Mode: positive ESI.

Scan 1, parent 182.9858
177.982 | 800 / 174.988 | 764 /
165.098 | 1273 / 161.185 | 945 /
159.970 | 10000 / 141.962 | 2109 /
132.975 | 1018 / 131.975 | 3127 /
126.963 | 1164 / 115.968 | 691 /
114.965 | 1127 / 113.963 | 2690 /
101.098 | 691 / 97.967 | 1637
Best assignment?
Reads as inorganic or metal-containing ion. (p = 0.80). RT 2.6 min.

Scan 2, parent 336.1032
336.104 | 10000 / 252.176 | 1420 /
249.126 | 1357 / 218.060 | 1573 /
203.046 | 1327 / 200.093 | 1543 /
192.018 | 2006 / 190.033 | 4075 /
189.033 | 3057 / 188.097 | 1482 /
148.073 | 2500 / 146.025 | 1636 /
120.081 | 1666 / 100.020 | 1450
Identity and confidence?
Small ions: 120.081 C8H10N+. Commonly read as 120.081 (phenylalanine immonium), though other structures fit. No formula scored well. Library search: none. RT 1.7 min.

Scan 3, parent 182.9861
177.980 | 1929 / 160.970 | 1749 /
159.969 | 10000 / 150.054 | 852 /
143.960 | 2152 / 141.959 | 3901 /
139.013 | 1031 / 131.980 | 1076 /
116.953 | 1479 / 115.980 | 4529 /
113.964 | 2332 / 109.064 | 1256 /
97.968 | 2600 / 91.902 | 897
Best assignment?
Reads as inorganic or metal-containing ion. (p = 0.80). RT 2.1 min.

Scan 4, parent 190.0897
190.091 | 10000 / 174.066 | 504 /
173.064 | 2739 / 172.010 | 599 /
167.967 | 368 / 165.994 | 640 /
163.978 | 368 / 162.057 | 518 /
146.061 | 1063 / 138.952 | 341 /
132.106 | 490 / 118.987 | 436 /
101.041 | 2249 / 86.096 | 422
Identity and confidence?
Likely formula C8H15NO2S ([M+H]+, ion C8H16NO2S+). RT 1.7 min.

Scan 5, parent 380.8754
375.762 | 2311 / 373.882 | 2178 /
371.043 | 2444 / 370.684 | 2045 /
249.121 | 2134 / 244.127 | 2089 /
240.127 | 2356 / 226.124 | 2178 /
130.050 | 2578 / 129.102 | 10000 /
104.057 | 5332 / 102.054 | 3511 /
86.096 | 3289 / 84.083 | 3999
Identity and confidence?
Small ions: 130.050 C5H8NO3+, 86.096 C5H12N+. Commonly read as 86.096 (leucine or isoleucine immonium), though other structures fit. No formula scored well. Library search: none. RT 2.2 min.

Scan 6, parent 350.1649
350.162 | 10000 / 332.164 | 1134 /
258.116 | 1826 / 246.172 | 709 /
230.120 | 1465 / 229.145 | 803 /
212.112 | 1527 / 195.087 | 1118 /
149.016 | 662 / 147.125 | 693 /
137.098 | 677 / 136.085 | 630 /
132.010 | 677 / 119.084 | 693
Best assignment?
Small ions: 147.125 C5H15N4O+. No formula scored well. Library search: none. RT 2.2 min.

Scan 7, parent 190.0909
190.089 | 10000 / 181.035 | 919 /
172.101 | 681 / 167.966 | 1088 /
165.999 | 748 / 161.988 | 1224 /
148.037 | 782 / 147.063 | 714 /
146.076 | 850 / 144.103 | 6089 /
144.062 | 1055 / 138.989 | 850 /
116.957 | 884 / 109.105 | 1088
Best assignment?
Best ion formula, uncertain: C8H16NO2S+. This scan alone may not settle the call. RT 1.7 min.

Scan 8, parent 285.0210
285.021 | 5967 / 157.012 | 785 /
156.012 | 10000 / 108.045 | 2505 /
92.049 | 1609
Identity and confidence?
[M+H]+ of C10H9ClN4O2S, probably Sulfachloropyridazine, Nc1ccc(S(=O)(=O)Nc2ccc(Cl)nn2)cc1. Class: Benzene and substituted derivatives. (p = 0.88). RT 2.3 min.
Ranked candidates for C10H9ClN4O2S [M+H]+: 88% Sulfachloropyridazine, Nc1ccc(S(=O)(=O)Nc2ccc(Cl)nn2)cc1 | 4% Sulfaclozine, Nc1ccc(S(=O)(=O)Nc2cncc(Cl)n2)cc1 | 8% other
Peak assignments: m/z 92.049 C6H6N+ (*c1ccc(N)cc1) | m/z 108.045 C6H6NO+ | m/z 156.012 C6H6NO2S+ (*S(=O)(=O)c1ccc(N)cc1) | m/z 285.021 precursor

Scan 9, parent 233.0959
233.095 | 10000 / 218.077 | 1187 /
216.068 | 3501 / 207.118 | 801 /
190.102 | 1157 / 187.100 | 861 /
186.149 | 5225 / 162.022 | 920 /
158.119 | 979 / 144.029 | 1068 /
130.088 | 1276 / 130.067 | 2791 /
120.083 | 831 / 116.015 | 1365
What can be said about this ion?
Best ion formula, uncertain: C9H17N2O3S+. This scan alone may not settle the call. RT 1.7 min.

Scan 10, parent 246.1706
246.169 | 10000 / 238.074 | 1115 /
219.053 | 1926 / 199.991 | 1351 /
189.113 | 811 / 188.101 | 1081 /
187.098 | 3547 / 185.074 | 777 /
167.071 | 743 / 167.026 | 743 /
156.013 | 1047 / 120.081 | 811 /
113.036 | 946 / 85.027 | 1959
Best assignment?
Mass differences fit C3H9N to 187.098. No formula scored well. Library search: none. RT 1.6 min.

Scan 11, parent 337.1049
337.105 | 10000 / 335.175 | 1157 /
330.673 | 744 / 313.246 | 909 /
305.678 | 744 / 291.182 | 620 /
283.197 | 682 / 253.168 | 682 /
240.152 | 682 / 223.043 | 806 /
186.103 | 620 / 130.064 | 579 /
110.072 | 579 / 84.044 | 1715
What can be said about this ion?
Small ions: 84.044 C4H6NO+. Commonly read as 84.044 (glutamate or glutamine fragment), though other structures fit. No formula scored well. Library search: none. RT 2.3 min.

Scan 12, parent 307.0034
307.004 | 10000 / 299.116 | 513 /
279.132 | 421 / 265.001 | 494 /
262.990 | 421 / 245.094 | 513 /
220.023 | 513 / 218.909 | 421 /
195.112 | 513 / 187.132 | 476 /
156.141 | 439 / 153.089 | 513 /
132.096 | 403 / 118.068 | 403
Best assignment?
The ion is C10H9ClN4NaO2S+. This ion alone may not settle the call. RT 2.4 min.

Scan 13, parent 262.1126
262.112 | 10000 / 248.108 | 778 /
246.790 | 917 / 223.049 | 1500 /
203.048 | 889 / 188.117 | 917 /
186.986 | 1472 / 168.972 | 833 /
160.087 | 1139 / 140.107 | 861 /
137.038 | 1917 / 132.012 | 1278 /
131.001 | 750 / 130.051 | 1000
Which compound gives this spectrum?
Small ions: 160.087 C9H10N3+, 140.107 C8H14NO+. No formula scored well. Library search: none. RT 1.9 min.

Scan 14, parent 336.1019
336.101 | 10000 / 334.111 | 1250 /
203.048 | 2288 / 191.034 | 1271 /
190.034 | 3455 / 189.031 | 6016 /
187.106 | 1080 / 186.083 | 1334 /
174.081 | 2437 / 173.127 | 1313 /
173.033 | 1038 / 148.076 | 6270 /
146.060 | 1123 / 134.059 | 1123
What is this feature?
Likely formula C15H17N3O4S ([M+H]+, ion C15H18N3O4S+). RT 1.7 min.

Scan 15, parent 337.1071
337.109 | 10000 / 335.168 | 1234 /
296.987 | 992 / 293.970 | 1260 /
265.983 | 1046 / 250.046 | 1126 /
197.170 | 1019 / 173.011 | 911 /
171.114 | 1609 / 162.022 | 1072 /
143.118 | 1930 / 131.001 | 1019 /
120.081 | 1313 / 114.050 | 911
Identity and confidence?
Small ions: 171.114 C8H15N2O2+, 120.081 C8H10N+. Commonly read as 120.081 (phenylalanine immonium), though other structures fit. No formula scored well. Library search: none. RT 2.5 min.

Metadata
Instrument: maXis
Run type: pooled QC
Dataset: CalTech murine model autism study
Tags: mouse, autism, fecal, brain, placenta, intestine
